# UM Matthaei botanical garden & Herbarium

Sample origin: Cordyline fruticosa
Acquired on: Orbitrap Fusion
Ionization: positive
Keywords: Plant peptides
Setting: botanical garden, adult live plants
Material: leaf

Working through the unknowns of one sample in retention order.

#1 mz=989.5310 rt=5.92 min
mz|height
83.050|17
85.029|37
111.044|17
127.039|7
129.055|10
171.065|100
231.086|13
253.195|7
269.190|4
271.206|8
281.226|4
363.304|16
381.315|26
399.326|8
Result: Ion formula probably C49H81O20+.
Peak formulas, by exact mass: 399.326: C27H43O2+ | 381.315: C27H41O+ | 363.304: C27H39+ | 271.206: C19H27O+ | 269.190: C19H25O+ | 253.195: C19H25+ | 231.086: C10H15O6+ | 171.065: C8H11O4+ | 129.055: C6H9O3+ | 111.044: C6H7O2+ | 85.029: C4H5O2+ | 83.050: C5H7O+

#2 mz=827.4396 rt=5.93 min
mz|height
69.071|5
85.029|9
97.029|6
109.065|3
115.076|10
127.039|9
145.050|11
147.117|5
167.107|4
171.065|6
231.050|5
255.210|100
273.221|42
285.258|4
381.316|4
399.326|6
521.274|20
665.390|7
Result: C42H67O16+; most likely C42H66O16 as [M+H]+. No structure assigned.
Peak formulas, by exact mass: 665.390: C36H57O11+ | 521.274: C28H41O9+ | 399.326: C27H43O2+ | 381.316: C27H41O+ | 273.221: C19H29O+ | 255.210: C19H27+ | 231.050: C9H11O7+ | 171.065: C8H11O4+ | 167.107: C10H15O2+ | 147.117: C11H15+ | 145.050: C6H9O4+ | 115.076: C6H11O2+ | 97.029: C5H5O2+ | 85.029: C4H5O2+ | 69.071: C5H9+

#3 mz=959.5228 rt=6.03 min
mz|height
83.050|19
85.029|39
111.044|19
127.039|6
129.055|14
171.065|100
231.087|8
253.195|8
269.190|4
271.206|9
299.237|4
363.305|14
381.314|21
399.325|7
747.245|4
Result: Ion formula probably C48H79O19+.
Peak formulas, by exact mass: 399.325: C27H43O2+ | 381.314: C27H41O+ | 363.305: C27H39+ | 271.206: C19H27O+ | 253.195: C19H25+ | 231.087: C10H15O6+ | 171.065: C8H11O4+ | 129.055: C6H9O3+ | 111.044: C6H7O2+ | 85.029: C4H5O2+ | 83.050: C5H7O+

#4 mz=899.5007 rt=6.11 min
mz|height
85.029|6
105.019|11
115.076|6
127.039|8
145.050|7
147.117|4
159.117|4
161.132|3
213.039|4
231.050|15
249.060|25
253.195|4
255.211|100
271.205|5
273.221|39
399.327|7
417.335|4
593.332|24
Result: C46H75O17+; most likely C46H74O17 as [M+H]+. No structure assigned.
Peak formulas, by exact mass: 593.332: C32H49O10+ | 417.335: C27H45O3+ | 399.327: C27H43O2+ | 273.221: C19H29O+ | 271.205: C19H27O+ | 255.211: C19H27+ | 249.060: C9H13O8+ | 231.050: C9H11O7+ | 213.039: C9H9O6+ | 147.117: C11H15+ | 145.050: C6H9O4+ | 115.076: C6H11O2+ | 105.019: C3H5O4+ | 85.029: C4H5O2+

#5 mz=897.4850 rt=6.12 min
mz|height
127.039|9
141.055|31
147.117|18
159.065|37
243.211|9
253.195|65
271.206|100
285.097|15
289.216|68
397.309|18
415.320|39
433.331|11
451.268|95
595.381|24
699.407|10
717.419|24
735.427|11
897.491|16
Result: Ion formula probably C46H73O17+.
Peak formulas, by exact mass: 897.491: C46H73O17+ precursor | 717.419: C40H61O11+ | 451.268: C25H39O7+ | 433.331: C27H45O4+ | 415.320: C27H43O3+ | 397.309: C27H41O2+ | 289.216: C19H29O2+ | 285.097: C13H17O7+ | 271.206: C19H27O+ | 253.195: C19H25+ | 243.211: C18H27+ | 159.065: C7H11O4+ | 147.117: C11H15+ | 141.055: C7H9O3+

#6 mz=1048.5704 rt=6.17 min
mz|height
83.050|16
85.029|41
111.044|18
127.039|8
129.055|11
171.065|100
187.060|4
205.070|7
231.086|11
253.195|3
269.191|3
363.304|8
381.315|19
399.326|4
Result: C51H86NO21+; most likely C51H82O21 as [M+NH4]+. No structure assigned.
Peak formulas, by exact mass: 399.326: C27H43O2+ | 381.315: C27H41O+ | 363.304: C27H39+ | 231.086: C10H15O6+ | 205.070: C8H13O6+ | 171.065: C8H11O4+ | 129.055: C6H9O3+ | 111.044: C6H7O2+ | 85.029: C4H5O2+ | 83.050: C5H7O+

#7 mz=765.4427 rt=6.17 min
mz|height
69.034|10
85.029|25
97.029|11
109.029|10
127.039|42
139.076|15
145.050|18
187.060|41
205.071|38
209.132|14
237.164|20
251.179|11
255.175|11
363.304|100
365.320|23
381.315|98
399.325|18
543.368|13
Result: Ion formula probably C41H65O13+.
Peak formulas, by exact mass: 543.368: C33H51O6+ | 399.325: C27H43O2+ | 381.315: C27H41O+ | 365.320: C27H41+ | 363.304: C27H39+ | 255.175: C18H23O+ | 251.179: C19H23+ | 237.164: C18H21+ | 209.132: C16H17+ | 205.071: C8H13O6+ | 187.060: C8H11O5+ | 145.050: C6H9O4+ | 139.076: C8H11O2+ | 109.029: C6H5O2+ | 97.029: C5H5O2+ | 85.029: C4H5O2+ | 69.034: C4H5O+

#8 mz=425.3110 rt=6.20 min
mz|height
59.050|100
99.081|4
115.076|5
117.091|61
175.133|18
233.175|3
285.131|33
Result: Likely PPG (7), CC(O)COC(C)COC(C)COC(C)COC(C)COC(C)COC(C)CO (C21H44O8, [M+H]+).
Possible structures for C21H44O8 [M+H]+ (probability): PPG (7), CC(O)COC(C)COC(C)COC(C)COC(C)COC(C)COC(C)CO 0.89 | something else 0.11
Peak formulas, by exact mass: 175.133: C9H19O3+ | 117.091: C6H13O2+ | 115.076: C6H11O2+ | 59.050: C3H7O+

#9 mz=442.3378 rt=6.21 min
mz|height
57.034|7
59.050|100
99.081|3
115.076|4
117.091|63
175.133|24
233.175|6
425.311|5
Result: Likely PPG (7), CC(O)COC(C)COC(C)COC(C)COC(C)COC(C)COC(C)CO (C21H44O8, [M+NH4]+).
Possible structures for C21H44O8 [M+NH4]+ (probability): PPG (7), CC(O)COC(C)COC(C)COC(C)COC(C)COC(C)COC(C)CO 0.86 | CC(O)COCC(C)OCC(C)OCC(C)OCC(C)OCC(C)OCC(C)O 0.03 | something else 0.11
Peak formulas, by exact mass: 425.311: C21H45O8+ | 233.175: C12H25O4+ | 175.133: C9H19O3+ | 117.091: C6H13O2+ | 115.076: C6H11O2+ | 59.050: C3H7O+ | 57.034: C3H5O+

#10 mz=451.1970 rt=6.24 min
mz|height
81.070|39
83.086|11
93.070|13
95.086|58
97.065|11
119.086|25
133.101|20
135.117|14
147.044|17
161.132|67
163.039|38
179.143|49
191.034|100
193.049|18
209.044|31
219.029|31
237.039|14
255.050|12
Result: Ion formula probably C23H31O9+.
Peak formulas, by exact mass: 255.050: C11H11O7+ | 237.039: C11H9O6+ | 219.029: C11H7O5+ | 209.044: C10H9O5+ | 193.049: C10H9O4+ | 191.034: C10H7O4+ | 179.143: C12H19O+ | 163.039: C9H7O3+ | 161.132: C12H17+ | 147.044: C9H7O2+ | 135.117: C10H15+ | 133.101: C10H13+ | 119.086: C9H11+ | 97.065: C6H9O+ | 95.086: C7H11+ | 93.070: C7H9+ | 83.086: C6H11+ | 81.070: C6H9+

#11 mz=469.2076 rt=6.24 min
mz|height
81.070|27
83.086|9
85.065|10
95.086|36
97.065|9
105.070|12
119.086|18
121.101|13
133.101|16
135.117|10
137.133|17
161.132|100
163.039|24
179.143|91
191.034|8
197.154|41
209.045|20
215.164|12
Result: Ion formula probably C23H33O10+. Another ion of the same compound would help confirm this.
Peak formulas, by exact mass: 215.164: C12H23O3+ | 209.045: C10H9O5+ | 197.154: C12H21O2+ | 191.034: C10H7O4+ | 179.143: C12H19O+ | 163.039: C9H7O3+ | 161.132: C12H17+ | 137.133: C10H17+ | 135.117: C10H15+ | 133.101: C10H13+ | 121.101: C9H13+ | 119.086: C9H11+ | 105.070: C8H9+ | 97.065: C6H9O+ | 95.086: C7H11+ | 85.065: C5H9O+ | 83.086: C6H11+ | 81.070: C6H9+

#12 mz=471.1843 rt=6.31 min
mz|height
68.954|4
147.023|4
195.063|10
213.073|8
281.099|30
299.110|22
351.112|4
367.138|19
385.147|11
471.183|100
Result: Likely CC(O)CC(=O)OC(C)CC(=O)OC(C)CC(=O)OC(C)CC(=O)OC(C)CC(=O)O (C20H32O11, [M+Na]+).
Possible structures for C20H32O11 [M+Na]+ (probability): CC(O)CC(=O)OC(C)CC(=O)OC(C)CC(=O)OC(C)CC(=O)OC(C)CC(=O)O 0.78 | something else 0.22
Peak formulas, by exact mass: 471.183: C20H32NaO11+ precursor | 385.147: C16H26NaO9+ | 299.110: C12H20NaO7+ | 281.099: C12H18NaO6+ | 213.073: C8H14NaO5+ | 195.063: C8H12NaO4+

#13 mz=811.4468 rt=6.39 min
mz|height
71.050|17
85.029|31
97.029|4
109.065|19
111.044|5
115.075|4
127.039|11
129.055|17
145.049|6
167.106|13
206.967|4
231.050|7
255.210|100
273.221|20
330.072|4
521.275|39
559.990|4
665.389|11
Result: Ion formula probably C42H67O15+.
Peak formulas, by exact mass: 665.389: C36H57O11+ | 521.275: C28H41O9+ | 273.221: C19H29O+ | 255.210: C19H27+ | 231.050: C9H11O7+ | 167.106: C10H15O2+ | 145.049: C6H9O4+ | 129.055: C6H9O3+ | 115.075: C6H11O2+ | 111.044: C6H7O2+ | 109.065: C7H9O+ | 85.029: C4H5O2+ | 71.050: C4H7O+

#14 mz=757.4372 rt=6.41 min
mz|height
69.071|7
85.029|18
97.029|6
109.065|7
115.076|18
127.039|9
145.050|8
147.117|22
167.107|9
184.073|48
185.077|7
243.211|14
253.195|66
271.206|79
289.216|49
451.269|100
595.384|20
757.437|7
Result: Neutral losses: C6H10O5 to 595.384. Candidate ion formulas, none certain: C39H65O14+ (97% of fragment height). Top candidate: [M+H]+ of C39H64O14. Assuming C39H65O14+: peaks explained: 595.384 C33H55O9+, 451.269 C25H39O7+, 289.216 C19H29O2+, 271.206 C19H27O+, 253.195 C19H25+, 243.211 C18H27+, 167.107 C10H15O2+, 147.117 C11H15+, 145.050 C6H9O4+, 115.076 C6H11O2+, 109.065 C7H9O+, 97.029 C5H5O2+, 85.029 C4H5O2+, 69.071 C5H9+. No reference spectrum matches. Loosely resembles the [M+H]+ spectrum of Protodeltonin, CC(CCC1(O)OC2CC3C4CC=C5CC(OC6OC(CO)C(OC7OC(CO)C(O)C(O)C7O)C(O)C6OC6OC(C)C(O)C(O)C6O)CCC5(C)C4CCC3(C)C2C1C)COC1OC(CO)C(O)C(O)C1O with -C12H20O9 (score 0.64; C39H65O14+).

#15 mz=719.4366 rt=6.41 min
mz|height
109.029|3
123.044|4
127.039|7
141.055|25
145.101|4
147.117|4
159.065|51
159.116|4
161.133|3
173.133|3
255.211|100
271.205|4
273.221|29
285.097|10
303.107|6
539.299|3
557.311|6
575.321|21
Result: Ion formula probably C40H63O11+.
Peak formulas, by exact mass: 575.321: C32H47O9+ | 557.311: C32H45O8+ | 303.107: C13H19O8+ | 285.097: C13H17O7+ | 273.221: C19H29O+ | 255.211: C19H27+ | 159.065: C7H11O4+ | 141.055: C7H9O3+
